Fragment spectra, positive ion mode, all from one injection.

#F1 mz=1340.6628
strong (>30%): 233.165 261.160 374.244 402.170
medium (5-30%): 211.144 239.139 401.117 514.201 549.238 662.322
Likely formula C32H47N5O8S ([2M+NH4]+, ion C64H98N11O16S2+). Another ion of the same compound would help confirm this. Confidence 0.75. It comes off at 313 s.

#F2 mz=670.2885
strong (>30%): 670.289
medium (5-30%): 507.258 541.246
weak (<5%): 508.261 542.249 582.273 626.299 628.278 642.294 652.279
Losses from the precursor: H2O to 652.279, CO to 642.294, CO2 to 626.299, C5H7NO3 to 541.246. Ion formula probably C31H45N5NaO8S+. Confidence 0.65. It comes off at 291 s.

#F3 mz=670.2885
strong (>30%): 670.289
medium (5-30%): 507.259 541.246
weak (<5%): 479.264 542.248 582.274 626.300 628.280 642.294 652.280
Losses from the precursor: CO to 642.294, C2H2O to 628.280, CO2 to 626.300, C5H7NO3 to 541.246. Ion formula probably C31H45N5NaO8S+. Confidence 0.65. It comes off at 297 s.

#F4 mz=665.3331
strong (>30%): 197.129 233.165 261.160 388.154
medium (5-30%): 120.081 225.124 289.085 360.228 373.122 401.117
Ion formula probably C31H49N6O8S+. Another ion of the same compound would help confirm this. Confidence 0.87. It comes off at 296 s.

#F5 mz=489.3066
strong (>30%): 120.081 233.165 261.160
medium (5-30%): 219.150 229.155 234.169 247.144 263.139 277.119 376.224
Likely formula C26H40N4O5 ([M+H]+, ion C26H41N4O5+). Likely class: Polypeptides. Confidence 0.85. It comes off at 312 s.

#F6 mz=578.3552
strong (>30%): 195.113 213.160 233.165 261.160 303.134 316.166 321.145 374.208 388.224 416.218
Ion formula probably C29H48N5O7+. Confidence 0.86. It comes off at 304 s.
Candidates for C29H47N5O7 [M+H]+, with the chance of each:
CCC(C)C(NC(=O)C(CO)NC(=O)C(NC(=O)C(NC(=O)C(N)Cc1ccccc1)C(C)CC)C(C)C)C(=O)O 13%
something else 87%

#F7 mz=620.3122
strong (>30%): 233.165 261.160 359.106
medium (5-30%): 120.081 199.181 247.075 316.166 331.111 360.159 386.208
Likely formula C30H45N5O7S ([M+H]+, ion C30H46N5O7S+). Confidence 0.87. It comes off at 281 s.

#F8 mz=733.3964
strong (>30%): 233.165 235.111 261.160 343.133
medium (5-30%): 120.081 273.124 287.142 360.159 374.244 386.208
Likely formula C36H56N6O8S ([M+H]+, ion C36H57N6O8S+). Confidence 0.84. It comes off at 311 s.

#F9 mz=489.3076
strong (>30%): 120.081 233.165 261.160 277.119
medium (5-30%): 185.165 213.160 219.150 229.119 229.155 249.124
Likely formula C26H40N4O5 ([M+H]+, ion C26H41N4O5+). Likely class: Polypeptides. Confidence 0.85. It comes off at 300 s.

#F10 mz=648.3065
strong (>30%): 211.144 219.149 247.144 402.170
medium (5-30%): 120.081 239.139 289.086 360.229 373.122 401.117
Likely formula C31H45N5O8S ([M+H]+, ion C31H46N5O8S+). This scan alone may not settle the call. Confidence 0.80. It comes off at 285 s.

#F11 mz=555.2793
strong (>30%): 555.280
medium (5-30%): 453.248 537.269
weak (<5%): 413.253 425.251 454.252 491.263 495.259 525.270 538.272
Losses from the precursor: H2O to 537.269, C2H4O2 to 495.259. Ion formula probably C27H40N4NaO7+. This scan alone may not settle the call. Confidence 0.82. It comes off at 283 s.

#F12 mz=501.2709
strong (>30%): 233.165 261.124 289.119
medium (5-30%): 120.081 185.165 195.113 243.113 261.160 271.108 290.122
Likely formula C26H36N4O6 ([M+H]+, ion C26H37N4O6+). Confidence 0.90. It comes off at 308 s.

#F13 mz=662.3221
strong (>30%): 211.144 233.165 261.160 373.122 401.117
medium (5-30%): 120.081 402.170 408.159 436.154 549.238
Likely formula C32H47N5O8S ([M+H]+, ion C32H48N5O8S+). Likely class: Carboxylic acids and derivatives. Confidence 0.81. It comes off at 308 s.

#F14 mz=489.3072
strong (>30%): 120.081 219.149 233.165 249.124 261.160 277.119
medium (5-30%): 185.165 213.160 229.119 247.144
Likely formula C26H40N4O5 ([M+H]+, ion C26H41N4O5+). Likely class: Polypeptides. Confidence 0.85. It comes off at 293 s.

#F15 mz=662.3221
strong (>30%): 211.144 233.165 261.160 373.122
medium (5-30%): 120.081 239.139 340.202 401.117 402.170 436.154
Likely formula C32H47N5O8S ([M+H]+, ion C32H48N5O8S+). Likely class: Carboxylic acids and derivatives. Confidence 0.81. It comes off at 303 s.

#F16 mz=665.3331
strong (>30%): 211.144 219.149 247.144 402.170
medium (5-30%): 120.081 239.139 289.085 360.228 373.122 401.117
Ion formula probably C31H49N6O8S+. Another ion of the same compound would help confirm this. Confidence 0.80. It comes off at 285 s.

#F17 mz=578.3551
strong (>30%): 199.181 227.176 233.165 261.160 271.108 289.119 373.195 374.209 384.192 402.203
Likely formula C29H47N5O7 ([M+H]+, ion C29H48N5O7+). Confidence 0.84. It comes off at 280 s.

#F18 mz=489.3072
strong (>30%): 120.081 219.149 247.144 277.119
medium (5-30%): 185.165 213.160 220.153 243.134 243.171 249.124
Ion formula probably C26H41N4O5+. Confidence 0.88. It comes off at 287 s.

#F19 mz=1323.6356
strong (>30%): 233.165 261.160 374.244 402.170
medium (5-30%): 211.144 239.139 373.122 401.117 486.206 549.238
Likely formula C32H47N5O8S ([2M+H]+, ion C64H95N10O16S2+). Another ion of the same compound would help confirm this. Confidence 0.72. It comes off at 313 s.

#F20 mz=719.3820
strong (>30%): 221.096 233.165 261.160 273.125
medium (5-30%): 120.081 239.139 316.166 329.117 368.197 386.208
Not annotated. It comes off at 287 s.

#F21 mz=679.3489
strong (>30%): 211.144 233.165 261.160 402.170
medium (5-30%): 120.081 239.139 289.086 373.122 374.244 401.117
Ion formula probably C32H51N6O8S+. Confidence 0.64. It comes off at 312 s.

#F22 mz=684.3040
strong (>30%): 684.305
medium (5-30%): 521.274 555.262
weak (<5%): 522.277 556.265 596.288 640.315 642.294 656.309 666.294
Losses from the precursor: H2O to 666.294, CO to 656.309, CO2 to 640.315, C5H7NO3 to 555.262. Ion formula probably C32H47N5NaO8S+. Confidence 0.55. It comes off at 312 s.

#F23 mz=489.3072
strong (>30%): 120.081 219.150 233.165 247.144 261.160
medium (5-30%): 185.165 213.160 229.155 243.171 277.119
Likely formula C26H40N4O5 ([M+H]+, ion C26H41N4O5+). Likely class: Polypeptides. Confidence 0.86. It comes off at 306 s.

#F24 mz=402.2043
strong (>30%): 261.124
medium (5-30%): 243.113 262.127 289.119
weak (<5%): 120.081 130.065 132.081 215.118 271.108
Ion formula probably C21H28N3O5+. Confidence 0.56. It comes off at 307 s.

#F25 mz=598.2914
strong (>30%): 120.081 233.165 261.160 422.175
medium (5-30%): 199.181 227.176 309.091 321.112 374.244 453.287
Likely formula C27H40N4O8S ([M+NH4]+, ion C27H44N5O8S+). Likely class: Carboxylic acids and derivatives. Confidence 0.86. It comes off at 282 s.

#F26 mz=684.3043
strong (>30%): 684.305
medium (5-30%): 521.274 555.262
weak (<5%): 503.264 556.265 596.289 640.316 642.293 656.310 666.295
Losses from the precursor: H2O to 666.295, CO to 656.310, CO2 to 640.316, C5H7NO3 to 555.262. Ion formula probably C32H47N5NaO8S+. Confidence 0.55. It comes off at 305 s.

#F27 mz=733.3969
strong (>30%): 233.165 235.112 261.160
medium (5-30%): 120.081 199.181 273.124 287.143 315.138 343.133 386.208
Likely formula C36H56N6O8S ([M+H]+, ion C36H57N6O8S+). Confidence 0.84. It comes off at 305 s.

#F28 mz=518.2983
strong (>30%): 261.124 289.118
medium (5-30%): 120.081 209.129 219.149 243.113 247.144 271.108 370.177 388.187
Ion formula probably C26H40N5O6+. Confidence 0.56. It comes off at 303 s.

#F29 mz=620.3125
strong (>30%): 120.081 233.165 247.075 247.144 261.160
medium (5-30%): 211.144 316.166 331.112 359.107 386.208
Likely formula C30H45N5O7S ([M+H]+, ion C30H46N5O7S+). Confidence 0.86. It comes off at 287 s.

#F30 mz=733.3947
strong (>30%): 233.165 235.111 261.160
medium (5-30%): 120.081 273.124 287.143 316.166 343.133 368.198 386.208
Likely formula C36H56N6O8S ([M+H]+, ion C36H57N6O8S+). Confidence 0.84. It comes off at 305 s.

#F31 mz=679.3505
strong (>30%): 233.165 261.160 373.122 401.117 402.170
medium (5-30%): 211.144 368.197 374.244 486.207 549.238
Ion formula probably C32H51N6O8S+. Confidence 0.64. It comes off at 306 s.

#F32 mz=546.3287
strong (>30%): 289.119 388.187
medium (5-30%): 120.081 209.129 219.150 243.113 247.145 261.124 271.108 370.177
Ion formula probably C28H44N5O6+. Confidence 0.82. It comes off at 303 s.

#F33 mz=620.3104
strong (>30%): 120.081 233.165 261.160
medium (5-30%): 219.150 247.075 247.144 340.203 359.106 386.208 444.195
Likely formula C30H45N5O7S ([M+H]+, ion C30H46N5O7S+). Confidence 0.86. It comes off at 290 s.

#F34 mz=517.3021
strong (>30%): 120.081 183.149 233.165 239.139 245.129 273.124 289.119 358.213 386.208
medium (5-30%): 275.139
Likely formula C27H40N4O6 ([M+H]+, ion C27H41N4O6+). Confidence 0.75. It comes off at 290 s.

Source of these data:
Organism: Streptomyces sp.
MS platform: Q Exactive
Preparation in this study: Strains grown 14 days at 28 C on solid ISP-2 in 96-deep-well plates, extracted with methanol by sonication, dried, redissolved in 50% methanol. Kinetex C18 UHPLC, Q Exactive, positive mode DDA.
Sample metadata: time: 14 days; medium: ISP-2 agar; extract: methanol; material: culture extract; method: C18 reversed phase, positive mode DDA, Q Exactive
Dataset: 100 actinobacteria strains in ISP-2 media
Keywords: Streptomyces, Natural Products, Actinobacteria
